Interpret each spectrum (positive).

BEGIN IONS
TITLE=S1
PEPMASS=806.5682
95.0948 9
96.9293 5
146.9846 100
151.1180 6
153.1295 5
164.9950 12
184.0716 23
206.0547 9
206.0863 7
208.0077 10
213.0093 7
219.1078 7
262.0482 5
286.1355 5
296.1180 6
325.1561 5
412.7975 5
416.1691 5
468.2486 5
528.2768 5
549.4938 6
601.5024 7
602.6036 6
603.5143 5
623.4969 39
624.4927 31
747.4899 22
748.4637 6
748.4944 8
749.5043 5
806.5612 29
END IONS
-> Probably PC 38:6, C46H80NO8P, as [M+H]+. Estimated probability 0.75. RT = 398 s.
Fragment ions: 146.9846: C4H4O4P+ | 153.1295: C10H17O+ | 164.9950: C4H6O5P+ | 262.0482: C9H13NO6P+ | 325.1561: C17H26O4P+ | 528.2768: C26H43NO8P+

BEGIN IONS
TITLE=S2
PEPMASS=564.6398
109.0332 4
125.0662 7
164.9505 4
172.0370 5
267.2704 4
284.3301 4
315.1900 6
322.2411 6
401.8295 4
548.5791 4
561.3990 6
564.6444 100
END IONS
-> Ion formula probably C39H82N+. This scan alone may not settle the call. RT = 406 s

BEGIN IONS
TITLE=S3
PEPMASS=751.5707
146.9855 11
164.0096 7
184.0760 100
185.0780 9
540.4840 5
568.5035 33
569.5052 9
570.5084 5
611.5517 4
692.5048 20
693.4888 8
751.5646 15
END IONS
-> Ion formula probably C41H81N2NaO6P+. Class: Sphingolipids. Estimated probability 0.61. RT = 437 s.
Fragment ions: 146.9855: C4H4O4P+ | 164.0096: C2H8NNaO4P+ | 184.0760: C12H10NO+ | 692.5048: C38H72NNaO6P+

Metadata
Instrument: impact
Run details: run type: blank
Study: Trachymyrmex septentrionalis fungus garden colonized with Trichoderma sp JKS1879 JKS1921 and JKS1884
